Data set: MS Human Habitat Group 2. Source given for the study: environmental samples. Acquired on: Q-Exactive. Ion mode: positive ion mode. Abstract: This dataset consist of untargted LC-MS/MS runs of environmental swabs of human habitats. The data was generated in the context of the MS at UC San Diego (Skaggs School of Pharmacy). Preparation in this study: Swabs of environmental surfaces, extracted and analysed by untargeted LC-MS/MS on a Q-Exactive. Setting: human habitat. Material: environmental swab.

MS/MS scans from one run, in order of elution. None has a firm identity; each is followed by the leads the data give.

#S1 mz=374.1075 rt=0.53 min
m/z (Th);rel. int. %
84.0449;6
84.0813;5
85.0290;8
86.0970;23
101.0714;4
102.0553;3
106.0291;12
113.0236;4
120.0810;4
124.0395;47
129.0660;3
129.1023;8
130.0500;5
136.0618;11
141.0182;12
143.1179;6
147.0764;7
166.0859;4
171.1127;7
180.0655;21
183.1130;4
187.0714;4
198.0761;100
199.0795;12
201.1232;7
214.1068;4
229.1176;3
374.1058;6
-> Likely formula C15H19NO10 ([M+H]+, ion C15H20NO10+). Class: Organooxygen compounds. Estimated probability 0.78.
Peaks:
  374.1058 precursor
  198.0761 C9H12NO4+ (C6H8O6 lost)
  180.0655 C9H10NO3+ (C6H10O7 lost)
  141.0182 C6H5O4+
  130.0500 C5H8NO3+
  124.0395 C6H6NO2+
  120.0810 C8H10N+
  113.0236 C5H5O3+
  106.0291 C6H4NO+
  86.0970 C5H12N+
  85.0290 C4H5O2+
  84.0813 C5H10N+
  84.0449 C4H6NO+
Possible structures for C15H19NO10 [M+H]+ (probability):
  O=C(OCC(O)COC1OC(C(=O)O)C(O)C(O)C1O)c1cccnc1 (in silico) 8%
  O=C(OCC(CO)OC1OC(C(=O)O)C(O)C(O)C1O)c1cccnc1 (in silico) 3%
  none of these 89%

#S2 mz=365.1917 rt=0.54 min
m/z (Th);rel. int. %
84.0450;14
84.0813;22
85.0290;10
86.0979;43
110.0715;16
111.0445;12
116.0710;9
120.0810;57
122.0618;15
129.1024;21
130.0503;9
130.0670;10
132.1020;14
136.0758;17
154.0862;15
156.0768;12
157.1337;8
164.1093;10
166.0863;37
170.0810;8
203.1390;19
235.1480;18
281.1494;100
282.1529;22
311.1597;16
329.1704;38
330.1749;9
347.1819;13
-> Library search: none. Formula: undetermined. Losses from the precursor: H2O to 347.1819, 2 H2O to 329.1704, 3 H2O to 311.1597, C6H10O5 to 203.1390. By mass alone: 157.1337 C8H17N2O+, 156.0768 C6H10N3O2+, 136.0758 C8H10NO+, 132.1020 C6H14NO2+, 130.0503 C5H8NO3+, 129.1024 C6H13N2O+, 120.0810 C8H10N+, 116.0710 C5H10NO2+, 111.0445 C6H7O2+, 85.0290 C4H5O2+, 84.0813 C5H10N+, 84.0450 C4H6NO+. Commonly read as 136.0758 (tyrosine immonium), 120.0810 (phenylalanine immonium), 84.0813 (lysine or pipecolate immonium), though other structures fit.

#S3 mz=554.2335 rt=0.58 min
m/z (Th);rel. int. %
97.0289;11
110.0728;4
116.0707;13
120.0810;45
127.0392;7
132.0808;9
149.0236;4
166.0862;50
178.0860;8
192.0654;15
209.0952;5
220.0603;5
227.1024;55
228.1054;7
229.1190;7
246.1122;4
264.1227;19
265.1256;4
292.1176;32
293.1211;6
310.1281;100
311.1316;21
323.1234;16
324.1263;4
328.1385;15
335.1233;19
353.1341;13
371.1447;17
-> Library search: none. Formula: undetermined. By mass alone: 132.0808 C9H10N+, 127.0392 C6H7O3+, 120.0810 C8H10N+, 116.0707 C5H10NO2+, 97.0289 C5H5O2+. Commonly read as 120.0810 (phenylalanine immonium), though other structures fit.

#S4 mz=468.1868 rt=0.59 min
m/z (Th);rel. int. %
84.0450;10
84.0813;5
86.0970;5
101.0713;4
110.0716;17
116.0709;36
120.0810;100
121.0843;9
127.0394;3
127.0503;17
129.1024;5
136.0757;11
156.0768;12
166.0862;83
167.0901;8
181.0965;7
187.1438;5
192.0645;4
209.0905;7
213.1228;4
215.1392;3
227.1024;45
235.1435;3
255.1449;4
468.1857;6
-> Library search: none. Formula candidates: C23H26N5O6+ (100% of fragment height). By mass alone: 156.0768 C6H10N3O2+, 136.0757 C8H10NO+, 129.1024 C6H13N2O+, 127.0503 C5H7N2O2+, 120.0810 C8H10N+, 116.0709 C5H10NO2+, 84.0813 C5H10N+, 84.0450 C4H6NO+. Commonly read as 120.0810 (phenylalanine immonium), though other structures fit.

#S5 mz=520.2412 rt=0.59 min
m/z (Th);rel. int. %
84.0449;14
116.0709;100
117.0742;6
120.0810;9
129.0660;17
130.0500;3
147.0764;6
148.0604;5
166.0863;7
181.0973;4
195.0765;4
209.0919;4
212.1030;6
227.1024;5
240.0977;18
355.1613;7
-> Likely formula C24H33N5O8 ([M+H]+, ion C24H34N5O8+). Estimated probability 0.74.
Peaks:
  355.1613 C15H23N4O6+ (C9H11NO2 lost)
  240.0977 C10H14N3O4+
  227.1024 C10H15N2O4+
  212.1030 C9H14N3O3+
  166.0863 C9H12NO2+
  148.0604 C5H10NO4+
  147.0764 C5H11N2O3+
  129.0660 C5H9N2O2+
  120.0810 C8H10N+
  116.0709 C5H10NO2+
  84.0449 C4H6NO+

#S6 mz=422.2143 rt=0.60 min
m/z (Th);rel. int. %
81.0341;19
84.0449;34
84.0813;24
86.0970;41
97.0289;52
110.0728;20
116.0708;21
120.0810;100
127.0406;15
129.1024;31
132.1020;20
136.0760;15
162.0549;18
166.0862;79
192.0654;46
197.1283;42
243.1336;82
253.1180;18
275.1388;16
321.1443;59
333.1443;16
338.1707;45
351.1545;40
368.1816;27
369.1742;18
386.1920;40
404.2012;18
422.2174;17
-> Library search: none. Formula: undetermined. Losses from the precursor: 3 H2O to 368.1816. By mass alone: 136.0760 C8H10NO+, 132.1020 C6H14NO2+, 129.1024 C6H13N2O+, 120.0810 C8H10N+, 116.0708 C5H10NO2+, 97.0289 C5H5O2+, 86.0970 C5H12N+, 84.0813 C5H10N+, 84.0449 C4H6NO+, 81.0341 C5H5O+. Commonly read as 136.0760 (tyrosine immonium), 120.0810 (phenylalanine immonium), 86.0970 (leucine or isoleucine immonium), though other structures fit.

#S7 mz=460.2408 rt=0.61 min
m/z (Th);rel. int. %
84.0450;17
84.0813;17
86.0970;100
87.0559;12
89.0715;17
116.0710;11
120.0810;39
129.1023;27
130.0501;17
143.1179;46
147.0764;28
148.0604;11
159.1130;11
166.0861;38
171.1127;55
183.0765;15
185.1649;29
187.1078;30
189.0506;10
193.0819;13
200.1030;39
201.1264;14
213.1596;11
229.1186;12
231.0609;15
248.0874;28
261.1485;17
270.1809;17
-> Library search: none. Formula candidates: C19H34N5O8+ (100% of fragment height). By mass alone: 159.1130 C7H15N2O2+, 147.0764 C5H11N2O3+, 143.1179 C7H15N2O+, 130.0501 C5H8NO3+, 129.1023 C6H13N2O+, 120.0810 C8H10N+, 116.0710 C5H10NO2+, 89.0715 C3H9N2O+, 87.0559 C3H7N2O+, 86.0970 C5H12N+, 84.0813 C5H10N+, 84.0450 C4H6NO+. Commonly read as 120.0810 (phenylalanine immonium), 86.0970 (leucine or isoleucine immonium), 84.0813 (lysine or pipecolate immonium), though other structures fit.

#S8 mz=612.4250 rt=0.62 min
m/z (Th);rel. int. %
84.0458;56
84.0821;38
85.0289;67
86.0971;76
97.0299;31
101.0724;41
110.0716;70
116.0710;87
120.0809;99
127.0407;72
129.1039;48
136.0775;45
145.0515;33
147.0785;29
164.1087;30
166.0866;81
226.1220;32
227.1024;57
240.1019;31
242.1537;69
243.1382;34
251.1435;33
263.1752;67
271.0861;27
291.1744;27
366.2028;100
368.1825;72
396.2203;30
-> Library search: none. Formula: undetermined. By mass alone: 120.0809 C8H10N+, 116.0710 C5H10NO2+, 86.0971 C5H12N+, 85.0289 C4H5O2+. Commonly read as 120.0809 (phenylalanine immonium), 86.0971 (leucine or isoleucine immonium), though other structures fit.
